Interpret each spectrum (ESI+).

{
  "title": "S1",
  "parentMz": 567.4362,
  "peaks": [[90.0546,10000,"C3H8NO2+"],[95.0852,1860,"C7H11+"],[97.1009,413,"C7H13+"],[109.1012,590,"C8H13+"],[121.0999,1236,"C9H13+"],[135.1161,839,"C10H15+"],[177.1633,1543,"C13H21+"],[195.1740,1841,"C13H23O+"],[238.2170,590,"C15H28NO+"],[284.2221,8032,"C16H30NO3+"],[285.2251,1115]]
}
Ion formula probably C32H59N2O6+. tR 6.8 min.

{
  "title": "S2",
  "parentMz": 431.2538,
  "peaks": [[94.0651,1671,"C6H8N+"],[95.0841,531],[120.0441,2025,"C7H6NO+"],[121.1014,551,"C9H13+"],[132.0426,531],[136.0750,4766,"C8H10NO+"],[146.0596,10000,"C9H8NO+"],[147.0630,1353],[148.0395,638,"C8H6NO2+"],[150.0539,1127,"C8H8NO2+"],[163.0862,908,"C9H11N2O+"],[164.0738,587],[174.0549,8716,"C10H8NO2+"],[175.0572,1160],[177.1621,549],[191.0803,996,"C10H11N2O2+"],[192.0658,6104,"C10H10NO3+"],[193.0697,1265],[202.0493,3228,"C11H8NO3+"],[209.0920,1012,"C10H13N2O3+"],[220.0626,1326,"C14H8N2O+•"],[237.0850,1107]]
}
Ion formula probably C24H35N2O5+. tR 7.0 min.

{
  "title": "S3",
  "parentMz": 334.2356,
  "peaks": [[121.0646,1958,"C8H9O+"],[125.1070,1793],[252.2326,10000,"C16H30NO+ loss of C2H3NaO2"],[253.2353,844],[281.2576,464],[334.2353,4102,"precursor"]]
}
Likely formula C18H33NO3 ([M+Na]+, ion C18H33NNaO3+). Class: Carboxylic acids and derivatives. This ion alone may not settle the call. tR 7.2 min.

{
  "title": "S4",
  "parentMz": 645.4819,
  "peaks": [[118.0871,439],[121.0648,5942,"C8H9O+"],[122.0688,467],[123.0408,409,"C5H8NaO2+"],[138.0912,3552,"C8H12NO+"],[332.2594,10000],[333.2602,2078],[334.2365,6147,"C20H32NO3+"],[335.2400,1014]]
}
Likely formula C18H33NO3 ([2M+Na]+, ion C36H66N2NaO6+). Class: Carboxylic acids and derivatives. This ion alone may not settle the call. tR 7.3 min.

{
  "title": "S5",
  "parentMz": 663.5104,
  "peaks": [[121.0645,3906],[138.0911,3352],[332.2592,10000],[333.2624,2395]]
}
Possibly a dimer of the ion at 332.2592. By mass alone: 138.0911 C8H12NO+, 121.0645 C8H9O+. Formula: undetermined. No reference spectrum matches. tR 7.3 min.

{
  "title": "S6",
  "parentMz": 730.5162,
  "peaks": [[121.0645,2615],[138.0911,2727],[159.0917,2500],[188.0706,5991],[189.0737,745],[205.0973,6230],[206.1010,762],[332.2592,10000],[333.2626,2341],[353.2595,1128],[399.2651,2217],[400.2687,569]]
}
By mass alone: 159.0917 C10H11N2+, 138.0911 C8H12NO+, 121.0645 C8H9O+. Formula: undetermined. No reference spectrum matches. tR 7.3 min.

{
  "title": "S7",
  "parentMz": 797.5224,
  "peaks": [[130.0648,446,"C9H8N+"],[159.0917,3782,"C10H11N2+"],[160.0947,456],[188.0707,9004,"C11H10NO2+"],[189.0740,1077],[205.0974,10000,"C11H13N2O2+"],[206.1007,1230],[353.2595,1786,"C23H33N2O+"],[354.2619,451],[381.2549,450,"C29H33+"],[399.2651,3599],[400.2684,945]]
}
Likely formula C24H34N2O3 ([2M+H]+, ion C48H69N4O6+). This ion alone may not settle the call. tR 7.3 min.

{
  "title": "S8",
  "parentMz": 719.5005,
  "peaks": [[120.0805,3774,"C8H10N+"],[166.0863,10000,"C9H12NO2+"],[167.0894,1039],[360.2542,1653,"C25H32N2+•"]]
}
Ion formula probably C44H67N2O6+. Class: Carboxylic acids and derivatives. tR 7.5 min.

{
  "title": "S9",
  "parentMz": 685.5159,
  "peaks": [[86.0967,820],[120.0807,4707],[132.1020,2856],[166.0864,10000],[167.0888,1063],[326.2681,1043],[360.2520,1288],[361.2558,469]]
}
By mass alone: 166.0864 C9H12NO2+, 132.1020 C6H14NO2+, 120.0807 C8H10N+, 86.0967 C5H12N+. Formula: undetermined. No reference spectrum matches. tR 7.5 min.

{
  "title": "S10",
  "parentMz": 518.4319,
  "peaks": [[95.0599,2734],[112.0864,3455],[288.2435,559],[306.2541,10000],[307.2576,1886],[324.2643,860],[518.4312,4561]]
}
Formula candidates: C31H56N3O3+ (score 0.62, explains 74%). If right, neutral C31H55N3O3, [M+H]+. Under C31H56N3O3+: main product ions: 324.2643 C18H34N3O2+, 306.2541 C18H32N3O+, 288.2435 C18H30N3+, 112.0864 C5H10N3+, 95.0599 C5H7N2+. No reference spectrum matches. tR 7.6 min.

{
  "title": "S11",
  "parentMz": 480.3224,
  "peaks": [[125.0702,626,"C6H9N2O+"],[126.0542,1713,"C6H8NO2+"],[143.0805,1819,"C6H11N2O2+"],[144.0806,10000,"C10H10N+"],[145.0844,1127],[161.1055,575],[268.1456,2559,"C18H20O2+•"],[269.1288,1407,"C16H17N2O2+"],[286.1557,5142,"C18H22O3+•"],[287.1571,1466],[480.3238,448,"precursor"]]
}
Ion formula probably C29H42N3O3+. This ion alone may not settle the call. tR 7.7 min.

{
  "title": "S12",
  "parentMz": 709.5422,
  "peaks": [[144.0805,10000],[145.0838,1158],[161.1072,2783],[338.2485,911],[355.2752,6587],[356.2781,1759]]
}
Possibly a dimer of the ion at 355.2752. By mass alone: 161.1072 C10H13N2+, 144.0805 C10H10N+. Formula: undetermined. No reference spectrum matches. tR 7.9 min.

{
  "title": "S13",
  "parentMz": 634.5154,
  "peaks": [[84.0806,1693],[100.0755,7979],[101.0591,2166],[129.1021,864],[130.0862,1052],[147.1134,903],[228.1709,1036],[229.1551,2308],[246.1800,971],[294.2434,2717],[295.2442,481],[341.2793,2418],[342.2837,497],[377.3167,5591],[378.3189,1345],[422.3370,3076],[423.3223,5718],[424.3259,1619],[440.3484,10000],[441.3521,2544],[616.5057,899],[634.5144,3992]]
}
By mass alone: 130.0862 C6H12NO2+, 129.1021 C6H13N2O+, 100.0755 C5H10NO+, 84.0806 C5H10N+. Formula: undetermined. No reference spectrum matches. tR 8.4 min.

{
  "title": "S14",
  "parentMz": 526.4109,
  "peaks": [[84.0800,564,"C5H10N+"],[102.0541,2323,"C4H8NO2+"],[120.0650,10000,"C4H10NO3+"],[121.0661,461],[121.1031,590],[123.0399,1718],[135.1161,652,"C10H15+"],[153.0541,461,"C8H9O3+"],[165.0897,486,"C10H13O2+"],[177.1658,1019],[181.0852,466,"C10H13O3+"],[193.0806,580],[195.1737,1237,"C13H23O+"],[205.1187,569],[209.0773,750],[251.1235,564],[281.0977,512],[296.2221,4888,"C17H30NO3+"],[297.2267,967],[314.2334,2349],[315.2355,585],[379.2014,486]]
}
Ion formula probably C30H56NO6+. tR 8.9 min.

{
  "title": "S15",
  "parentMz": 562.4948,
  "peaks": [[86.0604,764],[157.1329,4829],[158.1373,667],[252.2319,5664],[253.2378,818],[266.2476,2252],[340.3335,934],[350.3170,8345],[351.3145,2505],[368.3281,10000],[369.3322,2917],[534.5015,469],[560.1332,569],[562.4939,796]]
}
By mass alone: 157.1329 C8H17N2O+, 86.0604 C4H8NO+. Formula candidates: C34H64N3O3+ (score 0.40, explains 69%). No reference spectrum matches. tR 8.9 min.

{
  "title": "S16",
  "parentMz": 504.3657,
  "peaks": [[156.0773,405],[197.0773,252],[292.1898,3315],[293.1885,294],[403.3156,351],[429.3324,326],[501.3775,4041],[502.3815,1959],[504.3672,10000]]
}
Composition C28H51NNaO5+; not identified further. This ion alone may not settle the call. tR 9.1 min.

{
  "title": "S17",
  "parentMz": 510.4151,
  "peaks": [[86.0597,10000,"C4H8NO+"],[87.0444,1144,"C4H7O2+"],[95.0866,1003],[104.0705,4968,"C4H10NO2+"],[109.0997,424],[121.1011,889,"C9H13+"],[135.1146,551],[177.1655,1210],[195.1729,442,"C13H23O+"],[209.0795,402,"C11H13O4+"],[298.2379,9316,"C17H32NO3+"],[299.2429,1672]]
}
Likely formula C30H55NO5 ([M+H]+, ion C30H56NO5+). tR 9.1 min.
Chance of each structure for C30H55NO5 [M+H]+: 2-[8-[(Z)-tridec-9-enoyl]oxypentadecanoylamino]acetic acid, CCCC=CCCCCCCCC(=O)OC(CCCCCCC)CCCCCCC(=O)NCC(=O)O 0.23; not listed 0.77

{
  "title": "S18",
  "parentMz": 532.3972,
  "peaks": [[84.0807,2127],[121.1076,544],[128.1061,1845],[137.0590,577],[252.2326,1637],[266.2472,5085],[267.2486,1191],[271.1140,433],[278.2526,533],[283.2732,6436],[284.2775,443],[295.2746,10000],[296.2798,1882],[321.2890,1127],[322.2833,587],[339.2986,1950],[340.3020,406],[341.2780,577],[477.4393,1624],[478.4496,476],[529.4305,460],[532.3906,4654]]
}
Ion formula probably C30H55NNaO5+. This ion alone may not settle the call. tR 9.2 min.

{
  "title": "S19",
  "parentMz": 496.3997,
  "peaks": [[90.0544,10000,"C3H8NO2+"],[95.0852,1998,"C7H11+"],[106.0505,2839,"C3H8NO3+"],[107.0846,792,"C8H11+"],[109.1028,797],[111.0791,693],[121.0613,693],[121.1003,1818,"C9H13+"],[123.0403,1310],[135.1171,1741,"C10H15+"],[177.1637,2369,"C13H21+"],[181.0838,682],[195.1774,1959],[236.2027,1348],[237.1073,797],[251.1290,715],[282.2076,6636],[283.2119,710],[284.2227,4077],[285.2270,2019],[295.1485,781],[309.1312,649]]
}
Ion formula probably C29H54NO5+. tR 9.2 min.

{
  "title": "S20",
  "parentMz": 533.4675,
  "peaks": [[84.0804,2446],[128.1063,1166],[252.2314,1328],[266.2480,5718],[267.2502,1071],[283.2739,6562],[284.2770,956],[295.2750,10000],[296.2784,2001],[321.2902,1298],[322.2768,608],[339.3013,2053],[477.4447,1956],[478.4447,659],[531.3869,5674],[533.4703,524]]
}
Formula candidates: C33H61N2O3+ (score 0.94, explains 58%). If right, neutral C33H60N2O3, [M+H]+. Under C33H61N2O3+: main product ions: 339.3013 C20H39N2O2+, 321.2902 C20H37N2O+, 295.2750 C18H35N2O+, 283.2739 C17H35N2O+, 266.2480 C17H32NO+, 252.2314 C16H30NO+, 128.1063 C7H14NO+, 84.0804 C5H10N+. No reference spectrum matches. tR 9.2 min.

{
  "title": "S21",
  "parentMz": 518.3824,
  "peaks": [[116.0707,572,"C5H10NO2+"],[123.0401,1128],[195.0985,1096,"C9H16NaO3+"],[207.1014,598,"C12H15O3+"],[209.0804,742,"C11H13O4+"],[237.1108,434,"C13H17O4+"],[255.1208,636],[304.1895,2378],[305.1920,609],[306.2043,2966],[307.2040,535],[447.3470,720,"C28H47O4+ loss of CH6NNaO"],[515.3712,440],[516.3656,1340],[518.3826,10000,"precursor"]]
}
A weak lead: FA 23:1 amide of aminoadipate, C29H53NO5, [M+Na]+. This ion alone may not settle the call. tR 9.2 min.

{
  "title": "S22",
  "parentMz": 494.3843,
  "peaks": [[95.0857,598,"C7H11+"],[106.0494,3889,"C3H8NO3+"],[121.1017,450,"C9H13+"],[177.1628,416,"C13H21+"],[195.1729,581,"C13H23O+"],[236.2007,2196,"C15H26NO+"],[237.2062,404],[254.2146,457],[282.2069,10000,"C16H28NO3+"],[283.2108,1897],[300.2165,1002,"C16H30NO4+"]]
}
Ion formula probably C29H52NO5+. tR 9.2 min.

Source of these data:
Mass spectrometer: maXis
This injection: material: synthetic N-acyl amide mixture from C13:1 fatty acid; run type: standard; method: LC-MS/MS positive mode, maXis Q-ToF
Data set: Synthetic mixtures of acyl amides
